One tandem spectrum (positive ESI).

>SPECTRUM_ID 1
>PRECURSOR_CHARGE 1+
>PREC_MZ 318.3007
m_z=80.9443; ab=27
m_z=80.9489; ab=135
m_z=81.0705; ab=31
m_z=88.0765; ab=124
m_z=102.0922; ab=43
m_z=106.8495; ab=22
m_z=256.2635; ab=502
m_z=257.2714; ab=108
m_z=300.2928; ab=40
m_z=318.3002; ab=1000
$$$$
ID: Ion formula C18H40NO3+; adduct and structure open. A better scan would help confirm this. Estimated probability 0.96. RT = 4.4 min.
Peak assignments: 81.0705: C6H9+; 88.0765: C4H10NO+; 102.0922: C5H12NO+; 256.2635: C16H34NO+ loss of C2H6O2; 318.3002: C18H40NO3+ (precursor)

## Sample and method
Source: Zea mays
Acquired on: Q-Exactive
Preparation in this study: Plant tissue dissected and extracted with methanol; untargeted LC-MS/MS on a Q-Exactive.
Material: corn plant tissue
Treatment: untreated control
Extract: methanol
Dataset: Corn-Bacillus Interaction V
Keywords: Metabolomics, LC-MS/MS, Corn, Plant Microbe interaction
